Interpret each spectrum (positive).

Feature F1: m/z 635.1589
{"peak_list": {"287.0571": [8, "C15H11O6+"], "309.0368": 56, "310.0414": 8, "327.0472": 18, "328.0544": 4, "331.0999": 35, "337.1074": 5, "349.1160": [3, "C14H21O10+"], "489.1169": 3, "617.1506": [63, "C27H30NaO15+ loss of H2O"], "618.1483": 20, "620.1627": 3, "635.1590": [100, "C27H32NaO16+ precursor"]}}
C27H32NaO16+; most likely C27H32O16 as [M+Na]+. No structure assigned. Confidence 0.87. Elutes at 2.5 min.

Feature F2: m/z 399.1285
{"peak_list": {"143.0329": 2, "170.0740": [2, "C12H10O+•"], "216.0785": 2, "243.0867": 8, "244.0944": 2, "265.0706": 3, "279.0851": 13, "280.0910": 2, "290.0852": 2, "297.1001": [2, "C15H13N4O3+"], "313.0554": [2, "C12H10N4NaO5+ loss of C5H10O"], "331.0714": 4, "335.0724": 2, "336.0733": 1, "349.0856": 4, "356.1230": [8, "C16H19N3NaO5+ loss of HNCO"], "357.1274": 2, "377.1549": 5, "381.1138": 3, "399.1288": [100, "C17H20N4NaO6+ precursor"]}}
[M+Na]+ of C17H20N4O6; best candidate, uncertain: Riboflavin, Cc1cc2nc3c(=O)[nH]c(=O)nc-3n(CC(O)C(O)C(O)CO)c2cc1C. Confidence 0.61. Elutes at 2.6 min.
Chance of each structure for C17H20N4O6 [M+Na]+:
61% Riboflavin, Cc1cc2nc3c(=O)[nH]c(=O)nc-3n(CC(O)C(O)C(O)CO)c2cc1C
13% Cc1cc2nc(-c3nnco3)c(=O)n(CC(O)C(O)C(O)CO)c2cc1C
9% Cc1cc(CC(O)C(O)C(O)CO)c2nc3[nH]c(=O)[nH]c(=O)c3nc2c1C
4% Cc1cc2nc3c(=O)[nH]c(=O)[nH]c3nc2cc1CCC(O)C(O)C(O)CO
13% other

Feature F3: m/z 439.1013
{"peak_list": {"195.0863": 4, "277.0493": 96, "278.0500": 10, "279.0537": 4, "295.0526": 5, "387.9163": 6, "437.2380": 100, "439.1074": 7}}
Ion formula C21H20NaO9+; adduct and structure open. Elutes at 2.7 min.

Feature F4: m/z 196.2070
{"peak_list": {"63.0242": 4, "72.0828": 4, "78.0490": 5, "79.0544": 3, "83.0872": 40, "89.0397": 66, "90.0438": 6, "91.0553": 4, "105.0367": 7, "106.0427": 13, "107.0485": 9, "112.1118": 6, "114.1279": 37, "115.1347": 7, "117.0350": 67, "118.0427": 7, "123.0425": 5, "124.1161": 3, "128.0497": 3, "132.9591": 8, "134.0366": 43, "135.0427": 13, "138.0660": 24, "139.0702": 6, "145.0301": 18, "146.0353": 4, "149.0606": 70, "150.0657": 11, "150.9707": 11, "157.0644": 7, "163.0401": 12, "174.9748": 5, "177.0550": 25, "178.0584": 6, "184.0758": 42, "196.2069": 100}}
Small ions: 114.1279 C7H16N+, 112.1118 C7H14N+. Elutes at 2.9 min.

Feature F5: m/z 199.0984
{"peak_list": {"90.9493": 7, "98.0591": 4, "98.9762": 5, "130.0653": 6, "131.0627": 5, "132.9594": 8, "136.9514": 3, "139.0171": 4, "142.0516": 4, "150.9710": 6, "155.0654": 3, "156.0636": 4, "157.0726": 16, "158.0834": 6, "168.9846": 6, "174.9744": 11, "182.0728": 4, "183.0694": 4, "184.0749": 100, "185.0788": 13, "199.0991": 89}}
Formula candidates: C11H11N4+ (score 0.82, explains 29%). Top candidate: [M+H]+ of C11H10N4. Assuming C11H11N4+: main product ions: 182.0728 C11H8N3+, 130.0653 C9H8N+. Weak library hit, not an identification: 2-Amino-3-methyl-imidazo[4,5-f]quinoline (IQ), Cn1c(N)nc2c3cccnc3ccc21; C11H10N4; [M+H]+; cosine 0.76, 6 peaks. Elutes at 3.2 min.

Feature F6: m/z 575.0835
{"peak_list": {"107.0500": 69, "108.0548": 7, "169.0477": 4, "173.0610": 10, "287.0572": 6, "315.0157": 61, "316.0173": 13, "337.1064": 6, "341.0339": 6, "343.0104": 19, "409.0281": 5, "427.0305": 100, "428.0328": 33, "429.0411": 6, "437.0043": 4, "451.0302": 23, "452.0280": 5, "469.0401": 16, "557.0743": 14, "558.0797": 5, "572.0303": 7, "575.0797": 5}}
Mass differences fit H2O to 557.0743. Formula candidates: C27H20NaO13+ (score 0.23, explains 91%). Elutes at 3.5 min.

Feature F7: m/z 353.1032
{"peak_list": {"107.0498": [9, "C7H7O+"], "123.0459": 5, "150.0315": [19, "C8H6O3+•"], "154.0268": [5, "C7H6O4+•"], "159.0454": [7, "C10H7O2+"], "160.0537": [5, "C10H8O2+•"], "163.0448": 5, "168.9653": 3, "169.0513": [6, "C8H9O4+"], "177.0549": [4, "C10H9O3+"], "183.0444": [4, "C12H7O2+"], "187.0412": [6, "C11H7O3+"], "200.0489": [4, "C12H8O3+•"], "263.0704": [3, "C17H11O3+ loss of C3H6O3"], "265.0883": [4, "C17H13O3+ loss of C3H4O3"], "292.0707": 4, "293.0760": 4, "320.0712": [4, "C19H12O5+•"], "337.0733": [15, "C19H13O6+ loss of CH4"], "338.0793": [10, "C19H14O6+•"], "351.2138": 4, "353.1016": [100, "C20H17O6+ precursor"]}}
Tentative composition C20H17O6+. Confidence 0.56. Elutes at 3.7 min.

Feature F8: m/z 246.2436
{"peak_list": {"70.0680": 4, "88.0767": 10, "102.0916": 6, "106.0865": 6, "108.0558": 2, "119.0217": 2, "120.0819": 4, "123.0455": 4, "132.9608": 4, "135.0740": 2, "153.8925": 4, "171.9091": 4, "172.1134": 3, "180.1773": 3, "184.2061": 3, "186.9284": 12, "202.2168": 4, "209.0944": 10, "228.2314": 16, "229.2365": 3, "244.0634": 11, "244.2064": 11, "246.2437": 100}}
Ion formula C14H32NO2+; adduct and structure open. Elutes at 3.7 min.

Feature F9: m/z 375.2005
{"peak_list": {"95.0866": 3, "139.0271": 4, "155.0163": [5, "C7H7O2S+"], "194.0773": 5, "195.0885": 3, "211.0792": [27, "C11H15O2S+"], "212.0855": 5, "302.1369": [12, "C18H22O2S+•"], "319.1386": [14, "C18H23O3S+ loss of C4H8"], "343.1733": [59, "C21H27O2S+ loss of CH4O"], "344.1743": 13, "345.1752": 5, "358.1982": [95, "C22H30O2S+•"], "359.2013": 29, "360.2000": 7, "375.2014": [100, "C22H31O3S+ precursor"]}}
Tentative composition C22H31O3S+. Confidence 0.67. Elutes at 4.6 min.
Chance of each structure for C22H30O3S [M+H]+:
24% Cc1cc(S(=O)c2cc(C)c(O)c(C(C)(C)C)c2)cc(C(C)(C)C)c1O
23% Cc1cc(O)c(C(C)(C)C)cc1S(=O)c1cc(C(C)(C)C)c(O)cc1C
4% Cc1cc(O)cc(C(C)(C)C)c1S(=O)c1c(C)cc(O)cc1C(C)(C)C
49% other

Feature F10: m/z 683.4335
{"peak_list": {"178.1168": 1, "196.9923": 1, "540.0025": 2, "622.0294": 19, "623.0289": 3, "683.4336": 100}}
Tentative composition C35H64NaO11+. Another ion of the same compound would help confirm this. Elutes at 5.4 min.

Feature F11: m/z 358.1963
{"peak_list": {"109.0651": [4, "C7H9O+"], "133.0331": 3, "134.1109": 3, "139.0210": 25, "147.0806": [7, "C10H11O+"], "149.1008": 3, "151.0253": 5, "153.0377": [17, "C8H9OS+"], "153.0730": 3, "161.0969": [9, "C11H13O+"], "162.0495": 3, "162.1045": 14, "167.0937": 3, "179.0527": [13, "C10H11OS+"], "180.0592": [5, "C8H10N3S+"], "193.0661": 4, "195.0846": [56, "C11H15OS+"], "259.0773": 4, "315.1481": 6, "343.1734": [100, "C19H25N3OS+•"], "344.1758": 16, "345.1792": 5, "358.1971": [58, "C20H28N3OS+ precursor"]}}
Tentative composition C20H28N3OS+. Confidence 0.73. Elutes at 5.5 min.

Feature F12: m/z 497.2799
{"peak_list": {"235.0533": 2, "258.2717": 2, "365.1705": 2, "386.1524": 2, "441.2172": [30, "C24H35NaO4P+ loss of C4H8"], "442.2218": 6, "443.2290": 2, "497.2794": [100, "C28H43NaO4P+ precursor"]}}
C28H43NaO4P+; most likely C28H43O4P as [M+Na]+. No structure assigned. Another ion of the same compound would help confirm this. Confidence 0.84. Elutes at 5.7 min.

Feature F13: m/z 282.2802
{"peak_list": {"67.0569": 11, "69.0710": [61, "C5H9+"], "71.0879": 12, "79.0556": [24, "C6H7+"], "81.0713": [39, "C6H9+"], "83.0530": 13, "83.0871": [100, "C6H11+"], "86.0627": 23, "86.0984": 8, "93.0706": [34, "C7H9+"], "95.0867": [53, "C7H11+"], "96.0831": 8, "97.0662": [28, "C6H9O+"], "97.1020": [69, "C7H13+"], "100.0770": [43, "C5H10NO+"], "107.0870": [39, "C8H11+"], "109.1033": 33, "111.0808": [23, "C7H11O+"], "111.1180": [28, "C8H15+"], "114.0926": [37, "C6H12NO+"], "121.1029": [59, "C9H13+"], "122.1069": 10, "123.1161": 12, "125.0971": [43, "C8H13O+"], "128.1069": [21, "C7H14NO+"], "135.1181": [42, "C10H15+"], "139.1113": 20, "149.1337": [26, "C11H17+"], "163.1489": 19, "191.1804": 9, "226.2184": [10, "C14H28NO+ loss of C4H8"], "240.2686": [40, "C16H34N+ loss of C2H2O"], "247.2456": 17, "264.2732": 12, "265.2520": 18, "282.2805": [31, "C18H36NO+ precursor"]}}
C18H36NO+; most likely C18H35NO as [M+H]+. No structure assigned. Confidence 0.71. Elutes at 6.0 min.

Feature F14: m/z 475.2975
{"peak_list": {"107.9668": 5, "166.0892": 8, "184.8914": 8, "251.0485": [82, "C12H12O4P+"], "252.0525": 7, "307.1122": [69, "C16H20O4P+"], "308.1145": 15, "363.1724": [100, "C20H28O4P+"], "364.1708": 9, "419.2341": 9, "473.3416": 7}}
C28H44O4P+; most likely C28H43O4P as [M+H]+. No structure assigned. Likely class: Organic phosphoric acids and derivatives. Confidence 0.90. Elutes at 6.4 min.
Chance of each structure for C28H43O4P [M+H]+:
30% bis(2,4-ditert-butylphenyl) hydrogen phosphate, CC(C)(C)c1ccc(OP(=O)(O)Oc2ccc(C(C)(C)C)cc2C(C)(C)C)c(C(C)(C)C)c1
7% bis(2,6-ditert-butylphenyl) hydrogen phosphate, CC(C)(C)c1cccc(C(C)(C)C)c1OP(=O)(O)Oc1c(C(C)(C)C)cccc1C(C)(C)C
4% CC(C)(C)CC(C)(C)c1ccc(OP(=O)(O)Oc2ccc(C(C)(C)CC(C)(C)C)cc2)cc1
3% bis(3,5-ditert-butylphenyl) hydrogen phosphate, CC(C)(C)c1cc(OP(=O)(O)Oc2cc(C(C)(C)C)cc(C(C)(C)C)c2)cc(C(C)(C)C)c1
56% other

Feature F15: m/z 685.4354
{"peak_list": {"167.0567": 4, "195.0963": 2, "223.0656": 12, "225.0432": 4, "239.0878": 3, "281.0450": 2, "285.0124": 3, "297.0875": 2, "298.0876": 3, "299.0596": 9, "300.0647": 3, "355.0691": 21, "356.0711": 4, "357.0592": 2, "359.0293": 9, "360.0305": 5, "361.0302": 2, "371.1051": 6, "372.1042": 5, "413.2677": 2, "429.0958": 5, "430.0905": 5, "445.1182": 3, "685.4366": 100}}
Likely siloxane background ion. Confidence 0.95. Elutes at 6.8 min.

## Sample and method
MS platform: impact HD
Run type: standard
Material: mixture of 33 dietary reference standards
Dataset: Mixture of 33 substrates commonly found in diet - Stability test
Accession: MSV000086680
